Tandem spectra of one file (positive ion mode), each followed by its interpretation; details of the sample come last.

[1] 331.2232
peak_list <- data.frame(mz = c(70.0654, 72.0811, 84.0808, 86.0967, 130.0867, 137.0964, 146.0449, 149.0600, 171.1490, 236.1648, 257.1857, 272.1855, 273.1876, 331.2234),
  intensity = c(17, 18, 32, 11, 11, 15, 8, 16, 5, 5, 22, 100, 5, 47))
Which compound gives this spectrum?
Small ions: 137.0964 C9H13O+, 130.0867 C6H12NO2+, 86.0967 C5H12N+, 84.0808 C5H10N+, 72.0811 C4H10N+, 70.0654 C4H8N+. Formula candidates: C16H31N2O5+, score 0.32. RT 2.5 min.

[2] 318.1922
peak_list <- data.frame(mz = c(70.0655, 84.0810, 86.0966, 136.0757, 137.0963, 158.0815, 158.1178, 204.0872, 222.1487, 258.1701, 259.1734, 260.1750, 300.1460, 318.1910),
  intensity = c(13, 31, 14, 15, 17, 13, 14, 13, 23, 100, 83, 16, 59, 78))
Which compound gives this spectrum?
Ion formula probably C15H28NO6+. The call may need more than this one scan. Confidence 0.54. RT 2.5 min.
Peak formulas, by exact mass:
  137.0963 = C9H13O+
  158.0815 = C7H12NO3+
  158.1178 = C8H16NO2+
  204.0872 = C8H14NO5+
  222.1487 = C13H20NO2+ loss of C2H8O4
  258.1701 = C13H24NO4+ loss of C2H4O2
  318.1910 = C15H28NO6+ precursor

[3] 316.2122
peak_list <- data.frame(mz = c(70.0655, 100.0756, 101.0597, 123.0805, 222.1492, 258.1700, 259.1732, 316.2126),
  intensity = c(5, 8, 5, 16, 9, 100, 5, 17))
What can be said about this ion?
Ion formula probably C16H30NO5+. Confidence 0.66. RT 2.5 min.
Peak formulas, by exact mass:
  70.0655 = C4H8N+
  100.0756 = C5H10NO+
  101.0597 = C5H9O2+
  123.0805 = C8H11O+
  222.1492 = C13H20NO2+ loss of C3H10O3
  258.1700 = C13H24NO4+ loss of C3H6O
  316.2126 = C16H30NO5+ precursor

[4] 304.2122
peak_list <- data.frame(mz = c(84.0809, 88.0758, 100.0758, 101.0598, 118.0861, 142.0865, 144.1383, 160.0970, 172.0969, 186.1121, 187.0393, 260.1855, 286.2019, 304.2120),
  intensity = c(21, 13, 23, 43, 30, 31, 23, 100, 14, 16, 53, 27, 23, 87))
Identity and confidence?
Ion formula probably C15H30NO5+. This scan alone may not settle the call. Confidence 0.67. RT 2.5 min.
Peak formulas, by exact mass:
  84.0809 = C5H10N+
  88.0758 = C4H10NO+
  100.0758 = C5H10NO+
  101.0598 = C5H9O2+
  118.0861 = C5H12NO2+
  142.0865 = C7H12NO2+
  144.1383 = C8H18NO+
  160.0970 = C7H14NO3+
  172.0969 = C8H14NO3+
  186.1121 = C9H16NO3+
  260.1855 = C13H26NO4+ loss of C2H4O
  286.2019 = C15H28NO4+ loss of H2O
  304.2120 = C15H30NO5+ precursor

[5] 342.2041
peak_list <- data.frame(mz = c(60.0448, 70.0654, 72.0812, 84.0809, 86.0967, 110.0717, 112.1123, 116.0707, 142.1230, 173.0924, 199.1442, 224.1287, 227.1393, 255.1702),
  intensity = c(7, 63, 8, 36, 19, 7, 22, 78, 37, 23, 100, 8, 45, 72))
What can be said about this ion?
Small ions: 173.0924 C7H13N2O3+, 142.1230 C8H16NO+, 116.0707 C5H10NO2+, 112.1123 C7H14N+, 86.0967 C5H12N+, 84.0809 C5H10N+, 72.0812 C4H10N+, 70.0654 C4H8N+, 60.0448 C2H6NO+. RT 2.5 min.

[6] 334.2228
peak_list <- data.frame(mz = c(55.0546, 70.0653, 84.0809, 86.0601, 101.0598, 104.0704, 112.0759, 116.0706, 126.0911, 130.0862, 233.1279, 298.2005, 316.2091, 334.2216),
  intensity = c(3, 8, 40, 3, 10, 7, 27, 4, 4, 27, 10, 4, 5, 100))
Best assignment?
Ion formula probably C16H32NO6+. This ion alone may not settle the call. Confidence 0.68. RT 2.5 min.
Peak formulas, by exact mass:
  55.0546 = C4H7+
  70.0653 = C4H8N+
  84.0809 = C5H10N+
  86.0601 = C4H8NO+
  101.0598 = C5H9O2+
  104.0704 = C4H10NO2+
  112.0759 = C6H10NO+
  116.0706 = C5H10NO2+
  126.0911 = C7H12NO+
  130.0862 = C6H12NO2+
  298.2005 = C16H28NO4+ loss of 2 H2O
  334.2216 = C16H32NO6+ precursor

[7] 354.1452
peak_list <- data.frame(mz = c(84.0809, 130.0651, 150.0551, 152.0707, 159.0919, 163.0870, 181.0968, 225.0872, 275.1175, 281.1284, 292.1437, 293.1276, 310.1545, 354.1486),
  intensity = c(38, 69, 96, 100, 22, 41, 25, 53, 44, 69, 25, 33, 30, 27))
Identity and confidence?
Ion C19H20N3O4+, likely [M+H]+ of C19H19N3O4; structure open. Confidence 0.87. RT 2.5 min.
Peak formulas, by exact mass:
  84.0809 = C5H10N+
  130.0651 = C9H8N+
  150.0551 = C8H8NO2+
  152.0707 = C8H10NO2+
  159.0919 = C10H11N2+
  163.0870 = C9H11N2O+
  181.0968 = C9H13N2O2+
  225.0872 = C10H13N2O4+
  275.1175 = C18H15N2O+ loss of CH5NO3
  281.1284 = C17H17N2O2+ loss of C2H3NO2
  292.1437 = C18H18N3O+ loss of CH2O3
  293.1276 = C18H17N2O2+ loss of CH3NO2
  310.1545 = C18H20N3O2+ loss of CO2
  354.1486 = C19H20N3O4+ precursor
Possible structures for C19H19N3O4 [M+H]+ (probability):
  Cc1ncc(CO)c(C2NC(C(=O)O)Cc3c2[nH]c2ccccc32)c1O: 0.46
  Cc1ncc(CO)c(C=NC(Cc2c[nH]c3ccccc23)C(=O)O)c1O: 0.09
  O=C(O)C1=CC(=CC=NC(Cc2c[nH]c3ccccc23)C(=O)O)CCN1: 0.03
  none of these: 0.42

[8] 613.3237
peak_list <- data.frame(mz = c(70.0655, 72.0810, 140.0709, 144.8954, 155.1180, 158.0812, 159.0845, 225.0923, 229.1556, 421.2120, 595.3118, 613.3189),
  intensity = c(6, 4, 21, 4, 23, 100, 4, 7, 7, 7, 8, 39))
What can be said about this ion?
Small ions: 158.0812 C7H12NO3+, 155.1180 C8H15N2O+, 140.0709 C7H10NO2+, 70.0655 C4H8N+. RT 2.5 min.

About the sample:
Source: Mus musculus
Acquired on: Q Exactive
Study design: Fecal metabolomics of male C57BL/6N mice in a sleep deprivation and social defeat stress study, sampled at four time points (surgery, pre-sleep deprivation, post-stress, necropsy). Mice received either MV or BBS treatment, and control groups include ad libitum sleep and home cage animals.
This injection: strain: C57BL/6N; time: pre sleep deprivation; extract: methanol-water (1:1); treatment: MV; latitude and longitude as deposited: 42.06 N, 87.67 W; sleep: sleep deprivation; material: stool; method: C18 reverse phase, positive mode, Q Exactive
Dataset: ONR Primary - Stool
